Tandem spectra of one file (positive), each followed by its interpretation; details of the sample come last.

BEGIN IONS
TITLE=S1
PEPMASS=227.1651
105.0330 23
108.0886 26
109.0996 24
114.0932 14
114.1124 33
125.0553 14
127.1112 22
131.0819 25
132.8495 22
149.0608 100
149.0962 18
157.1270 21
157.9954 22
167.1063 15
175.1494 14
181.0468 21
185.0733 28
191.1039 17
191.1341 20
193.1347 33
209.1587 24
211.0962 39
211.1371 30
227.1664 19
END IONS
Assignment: Best ion formula, uncertain: C13H23O3+. A better scan would help confirm this. Some main peaks are unassigned, so the spectrum may be mixed. RT = 59 s

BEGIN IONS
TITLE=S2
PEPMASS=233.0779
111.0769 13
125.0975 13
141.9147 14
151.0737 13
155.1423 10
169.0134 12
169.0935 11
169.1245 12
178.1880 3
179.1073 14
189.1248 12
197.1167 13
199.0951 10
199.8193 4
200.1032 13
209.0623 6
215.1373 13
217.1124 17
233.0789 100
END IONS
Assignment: Best ion formula, uncertain: C11H14NaO4+. Another ion of the same compound would help confirm this. RT = 54 s

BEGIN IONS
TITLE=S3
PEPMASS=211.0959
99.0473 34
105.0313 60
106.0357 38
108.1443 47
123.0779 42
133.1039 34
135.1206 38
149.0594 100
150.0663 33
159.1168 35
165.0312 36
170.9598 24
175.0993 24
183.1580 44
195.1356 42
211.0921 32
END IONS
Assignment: Best ion formula, uncertain: C11H15O4+. A better scan would help confirm this. Some main peaks are unassigned, so the spectrum may be mixed. RT = 51 s

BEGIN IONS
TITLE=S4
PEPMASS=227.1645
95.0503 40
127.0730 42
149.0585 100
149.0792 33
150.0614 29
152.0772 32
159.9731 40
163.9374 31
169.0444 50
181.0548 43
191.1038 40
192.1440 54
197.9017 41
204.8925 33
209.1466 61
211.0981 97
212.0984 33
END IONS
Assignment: Best ion formula, uncertain: C13H23O3+. A better scan would help confirm this. Some main peaks are unassigned, so the spectrum may be mixed. RT = 55 s

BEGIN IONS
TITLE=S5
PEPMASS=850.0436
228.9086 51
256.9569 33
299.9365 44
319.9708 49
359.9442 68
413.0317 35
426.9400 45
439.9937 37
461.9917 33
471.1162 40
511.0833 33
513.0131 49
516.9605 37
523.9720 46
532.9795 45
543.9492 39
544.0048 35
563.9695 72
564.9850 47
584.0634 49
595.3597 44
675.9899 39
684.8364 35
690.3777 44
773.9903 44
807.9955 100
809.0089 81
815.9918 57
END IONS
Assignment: Neutral losses: C3H6 to 807.9955. RT = 61 s

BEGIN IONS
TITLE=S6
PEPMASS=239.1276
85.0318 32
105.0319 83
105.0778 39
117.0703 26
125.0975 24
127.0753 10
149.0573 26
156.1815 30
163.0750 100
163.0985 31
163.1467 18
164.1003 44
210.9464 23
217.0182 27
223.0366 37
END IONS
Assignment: Composition C13H19O4+; not identified further. A better scan would help confirm this. Some main peaks are unassigned, so the spectrum may be mixed. RT = 56 s

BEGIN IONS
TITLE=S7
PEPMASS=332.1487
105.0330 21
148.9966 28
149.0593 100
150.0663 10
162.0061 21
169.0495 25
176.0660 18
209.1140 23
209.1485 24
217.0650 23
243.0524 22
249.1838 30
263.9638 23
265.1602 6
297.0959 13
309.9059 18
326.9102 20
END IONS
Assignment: Best ion formula, uncertain: C18H22NO5+. RT = 61 s

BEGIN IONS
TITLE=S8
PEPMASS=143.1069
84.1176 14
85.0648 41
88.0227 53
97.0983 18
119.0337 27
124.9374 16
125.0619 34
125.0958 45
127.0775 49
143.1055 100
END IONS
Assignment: Ion C8H15O2+, likely [M+H]+ of C8H14O2; structure open. RT = 50 s

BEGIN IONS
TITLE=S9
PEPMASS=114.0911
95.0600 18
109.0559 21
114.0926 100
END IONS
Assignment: Best ion formula, uncertain: C6H12NO+. A better scan would help confirm this. RT = 49 s

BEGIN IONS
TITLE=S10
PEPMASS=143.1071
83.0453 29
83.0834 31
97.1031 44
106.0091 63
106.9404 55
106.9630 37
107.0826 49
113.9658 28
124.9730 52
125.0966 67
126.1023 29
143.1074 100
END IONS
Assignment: Ion C8H15O2+, likely [M+H]+ of C8H14O2; structure open. Some main peaks are unassigned, so the spectrum may be mixed. RT = 54 s

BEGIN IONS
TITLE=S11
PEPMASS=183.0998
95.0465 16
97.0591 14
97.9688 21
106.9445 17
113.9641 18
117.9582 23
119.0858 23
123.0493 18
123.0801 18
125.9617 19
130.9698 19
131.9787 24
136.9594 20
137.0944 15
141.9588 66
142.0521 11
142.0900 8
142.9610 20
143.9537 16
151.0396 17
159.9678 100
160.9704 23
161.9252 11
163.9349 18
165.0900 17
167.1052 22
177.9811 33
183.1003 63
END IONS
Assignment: Likely inorganic or metal-containing ion. A better scan would help confirm this. RT = 47 s

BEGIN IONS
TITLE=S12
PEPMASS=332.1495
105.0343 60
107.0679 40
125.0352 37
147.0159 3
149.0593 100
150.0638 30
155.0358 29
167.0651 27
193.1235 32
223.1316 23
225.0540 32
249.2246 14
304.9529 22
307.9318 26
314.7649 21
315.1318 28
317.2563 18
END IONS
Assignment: Best ion formula, uncertain: C18H22NO5+. Some main peaks are unassigned, so the spectrum may be mixed. RT = 63 s

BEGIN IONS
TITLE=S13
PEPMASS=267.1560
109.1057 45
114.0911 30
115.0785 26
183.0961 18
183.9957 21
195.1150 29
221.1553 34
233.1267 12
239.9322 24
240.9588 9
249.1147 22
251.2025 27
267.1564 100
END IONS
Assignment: Best ion formula, uncertain: C13H24NaO4+. A better scan would help confirm this. Some main peaks are unassigned, so the spectrum may be mixed. RT = 62 s

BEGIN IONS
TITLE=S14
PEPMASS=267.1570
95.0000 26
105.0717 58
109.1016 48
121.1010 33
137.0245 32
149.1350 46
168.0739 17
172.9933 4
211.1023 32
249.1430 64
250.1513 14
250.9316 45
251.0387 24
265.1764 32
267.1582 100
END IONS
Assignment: Best ion formula, uncertain: C15H23O4+. A better scan would help confirm this. RT = 61 s

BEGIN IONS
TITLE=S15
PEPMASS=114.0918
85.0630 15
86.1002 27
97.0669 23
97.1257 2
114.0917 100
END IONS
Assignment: Best ion formula, uncertain: C6H12NO+. Another ion of the same compound would help confirm this. RT = 48 s

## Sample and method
Source given for the study: Homo sapiens
MS platform: maXis
Preparation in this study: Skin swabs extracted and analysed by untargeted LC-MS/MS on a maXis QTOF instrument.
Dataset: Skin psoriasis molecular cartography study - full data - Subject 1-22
